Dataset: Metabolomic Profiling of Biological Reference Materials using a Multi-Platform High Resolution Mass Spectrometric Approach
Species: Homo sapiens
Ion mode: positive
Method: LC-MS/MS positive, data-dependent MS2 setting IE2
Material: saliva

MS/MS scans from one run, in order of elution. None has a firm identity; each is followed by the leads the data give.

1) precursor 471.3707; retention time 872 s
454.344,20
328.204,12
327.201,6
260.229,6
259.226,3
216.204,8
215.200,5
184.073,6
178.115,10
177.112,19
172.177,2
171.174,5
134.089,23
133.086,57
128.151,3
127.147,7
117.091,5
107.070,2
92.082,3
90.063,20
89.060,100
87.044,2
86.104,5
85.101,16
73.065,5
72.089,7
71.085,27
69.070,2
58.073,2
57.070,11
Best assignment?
Neutral losses: NH3 to 454.344. Low-mass fragments fit 133.086 C6H13O3+, 127.147 C9H19+, 117.091 C6H13O2+, 89.060 C4H9O2+, 85.101 C6H13+, 73.065 C4H9O+, 71.085 C5H11+, 57.070 C4H9+. No formula scored well. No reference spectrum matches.

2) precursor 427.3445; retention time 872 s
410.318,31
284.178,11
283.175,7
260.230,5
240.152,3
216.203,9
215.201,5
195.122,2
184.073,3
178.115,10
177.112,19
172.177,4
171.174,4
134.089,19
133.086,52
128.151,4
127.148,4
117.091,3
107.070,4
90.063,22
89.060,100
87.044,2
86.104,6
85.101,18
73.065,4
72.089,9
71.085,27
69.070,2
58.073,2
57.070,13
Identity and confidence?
Neutral losses: NH3 to 410.318. Low-mass fragments fit 133.086 C6H13O3+, 89.060 C4H9O2+, 85.101 C6H13+, 71.085 C5H11+, 57.070 C4H9+. No formula scored well. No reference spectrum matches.

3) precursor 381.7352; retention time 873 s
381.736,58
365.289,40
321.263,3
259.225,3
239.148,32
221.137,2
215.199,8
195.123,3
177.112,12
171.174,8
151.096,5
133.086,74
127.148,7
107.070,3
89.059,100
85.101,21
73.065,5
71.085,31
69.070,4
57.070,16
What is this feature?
Low-mass fragments fit 171.174 C11H23O+, 133.086 C6H13O3+, 127.148 C9H19+, 89.059 C4H9O2+, 85.101 C6H13+, 73.065 C4H9O+, 71.085 C5H11+, 57.070 C4H9+. No formula scored well. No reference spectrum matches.

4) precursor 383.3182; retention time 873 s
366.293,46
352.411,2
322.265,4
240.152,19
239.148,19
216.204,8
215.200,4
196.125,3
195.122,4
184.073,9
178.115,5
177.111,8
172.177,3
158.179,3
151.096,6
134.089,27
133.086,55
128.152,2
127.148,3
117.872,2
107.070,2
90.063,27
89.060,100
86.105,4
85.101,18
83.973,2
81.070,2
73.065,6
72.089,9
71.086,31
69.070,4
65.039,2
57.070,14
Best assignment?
Neutral losses: NH3 to 366.293. Low-mass fragments fit 133.086 C6H13O3+, 89.060 C4H9O2+, 85.101 C6H13+, 73.065 C4H9O+, 71.086 C5H11+, 57.070 C4H9+. No formula scored well. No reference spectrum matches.

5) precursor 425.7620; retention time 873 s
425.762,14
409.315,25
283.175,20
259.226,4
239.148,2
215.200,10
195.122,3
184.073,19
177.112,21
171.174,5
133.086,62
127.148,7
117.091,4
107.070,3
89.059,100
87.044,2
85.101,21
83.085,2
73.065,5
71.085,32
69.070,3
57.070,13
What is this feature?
Low-mass fragments fit 171.174 C11H23O+, 133.086 C6H13O3+, 127.148 C9H19+, 89.059 C4H9O2+, 85.101 C6H13+, 71.085 C5H11+, 57.070 C4H9+. No formula scored well. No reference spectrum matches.

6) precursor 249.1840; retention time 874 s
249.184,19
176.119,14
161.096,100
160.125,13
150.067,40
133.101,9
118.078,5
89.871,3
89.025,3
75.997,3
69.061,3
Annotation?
Ion C16H25O2+, likely [M+H]+ of C16H24O2; structure open.
Peak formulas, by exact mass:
- 133.101 C10H13+
- 150.067 C9H10O2+•
- 160.125 C12H16+•
- 161.096 C11H13O+
- 176.119 C12H16O+•
- 249.184 C16H25O2+ (precursor)

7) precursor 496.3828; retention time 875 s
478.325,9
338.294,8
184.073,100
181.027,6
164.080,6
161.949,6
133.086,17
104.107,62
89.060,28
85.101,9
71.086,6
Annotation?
Low-mass fragments fit 133.086 C6H13O3+, 104.107 C5H14NO+, 89.060 C4H9O2+, 85.101 C6H13+, 71.086 C5H11+. No formula scored well. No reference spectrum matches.

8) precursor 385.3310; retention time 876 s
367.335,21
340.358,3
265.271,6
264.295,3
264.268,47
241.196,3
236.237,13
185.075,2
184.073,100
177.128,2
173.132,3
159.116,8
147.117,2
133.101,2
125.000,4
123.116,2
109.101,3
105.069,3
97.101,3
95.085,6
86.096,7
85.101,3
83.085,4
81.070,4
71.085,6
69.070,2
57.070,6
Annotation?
Low-mass fragments fit 159.116 C12H15+, 95.085 C7H11+, 86.096 C5H12N+, 71.085 C5H11+, 57.070 C4H9+. No formula scored well. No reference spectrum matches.

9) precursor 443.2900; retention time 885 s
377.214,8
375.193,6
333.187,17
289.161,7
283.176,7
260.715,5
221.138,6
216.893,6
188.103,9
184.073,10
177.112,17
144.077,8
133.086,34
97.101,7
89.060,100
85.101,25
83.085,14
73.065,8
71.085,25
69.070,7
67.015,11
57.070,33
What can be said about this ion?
Low-mass fragments fit 144.077 C5H10N3O2+, 133.086 C6H13O3+, 97.101 C7H13+, 89.060 C4H9O2+, 85.101 C6H13+, 83.085 C6H11+, 73.065 C4H9O+, 71.085 C5H11+, 69.070 C5H9+, 57.070 C4H9+. No formula scored well. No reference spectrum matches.

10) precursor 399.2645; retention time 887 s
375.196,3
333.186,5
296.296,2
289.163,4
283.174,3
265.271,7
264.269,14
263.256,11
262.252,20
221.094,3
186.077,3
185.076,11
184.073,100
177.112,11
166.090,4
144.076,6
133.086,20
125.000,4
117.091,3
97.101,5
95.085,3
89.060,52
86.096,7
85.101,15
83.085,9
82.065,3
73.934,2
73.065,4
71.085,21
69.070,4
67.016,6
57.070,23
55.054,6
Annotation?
Low-mass fragments fit 144.076 C5H10N3O2+, 133.086 C6H13O3+, 89.060 C4H9O2+, 86.096 C5H12N+, 85.101 C6H13+, 83.085 C6H11+, 71.085 C5H11+, 57.070 C4H9+, 55.054 C4H7+. No formula scored well. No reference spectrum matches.

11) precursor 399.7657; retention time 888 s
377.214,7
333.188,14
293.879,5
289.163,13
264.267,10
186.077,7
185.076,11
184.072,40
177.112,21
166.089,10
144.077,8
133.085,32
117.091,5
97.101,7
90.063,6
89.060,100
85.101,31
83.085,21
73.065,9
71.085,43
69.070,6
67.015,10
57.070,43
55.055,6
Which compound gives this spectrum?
Low-mass fragments fit 144.077 C5H10N3O2+, 133.085 C6H13O3+, 117.091 C6H13O2+, 97.101 C7H13+, 89.060 C4H9O2+, 85.101 C6H13+, 83.085 C6H11+, 73.065 C4H9O+, 71.085 C5H11+, 69.070 C5H9+, 57.070 C4H9+, 55.055 C4H7+. No formula scored well. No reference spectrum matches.

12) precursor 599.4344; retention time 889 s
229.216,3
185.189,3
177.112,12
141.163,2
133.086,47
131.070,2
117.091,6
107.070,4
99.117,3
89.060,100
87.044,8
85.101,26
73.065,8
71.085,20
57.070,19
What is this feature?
[M+H]+ of C30H62O11; a weak lead is CCCCCCCCCCOCCOCCOCCOCCOCCOCCOCCOCCOCCOCCO or something close to it.
Structure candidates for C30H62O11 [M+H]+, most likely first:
- CCCCCCCCCCOCCOCCOCCOCCOCCOCCOCCOCCOCCOCCO (0.61)
- CCCCCCC(CCC)OCCOCCOCCOCCOCCOCCOCCOCCOCCOCCO (0.03)
- something else (0.36)
Peak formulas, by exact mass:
- 57.070 C4H9+
- 71.085 C5H11+
- 73.065 C4H9O+
- 85.101 C6H13+
- 87.044 C4H7O2+
- 89.060 C4H9O2+
- 117.091 C6H13O2+
- 133.086 C6H13O3+
- 177.112 C8H17O4+

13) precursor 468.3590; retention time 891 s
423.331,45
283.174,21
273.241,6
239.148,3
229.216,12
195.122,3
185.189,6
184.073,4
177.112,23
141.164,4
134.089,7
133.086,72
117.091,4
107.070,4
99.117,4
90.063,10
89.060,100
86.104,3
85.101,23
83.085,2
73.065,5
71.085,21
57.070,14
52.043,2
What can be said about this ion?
Low-mass fragments fit 133.086 C6H13O3+, 89.060 C4H9O2+, 85.101 C6H13+, 73.065 C4H9O+, 71.085 C5H11+, 57.070 C4H9+. No formula scored well. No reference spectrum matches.

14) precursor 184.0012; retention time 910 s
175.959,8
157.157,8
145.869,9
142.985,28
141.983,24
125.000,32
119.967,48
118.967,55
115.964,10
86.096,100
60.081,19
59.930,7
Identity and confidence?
Likely inorganic or metal-containing ion.

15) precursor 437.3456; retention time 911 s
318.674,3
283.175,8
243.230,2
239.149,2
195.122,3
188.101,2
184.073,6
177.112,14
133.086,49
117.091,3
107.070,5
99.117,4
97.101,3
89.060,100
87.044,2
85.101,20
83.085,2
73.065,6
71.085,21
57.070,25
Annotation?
[M+H]+ of C23H48O7; a weak lead is CCCCCCCCCCCOCCOCCOCCOCCOCCOCCO or something close to it. Likely class: Organooxygen compounds.
Structure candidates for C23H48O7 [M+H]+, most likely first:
- CCCCCCCCCCCOCCOCCOCCOCCOCCOCCO (0.60)
- something else (0.40)
Peak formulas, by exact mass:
- 57.070 C4H9+
- 71.085 C5H11+
- 73.065 C4H9O+
- 85.101 C6H13+
- 89.060 C4H9O2+
- 99.117 C7H15+
- 107.070 C4H11O3+
- 133.086 C6H13O3+
- 177.112 C8H17O4+
- 283.175 C12H27O7+

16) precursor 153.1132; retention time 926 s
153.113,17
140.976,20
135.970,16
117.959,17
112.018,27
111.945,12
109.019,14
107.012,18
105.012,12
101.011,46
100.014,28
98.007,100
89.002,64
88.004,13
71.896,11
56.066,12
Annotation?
Composition C7H13N4+; not identified further. This scan alone may not settle the call. Some main peaks are unassigned, so the spectrum may be mixed.
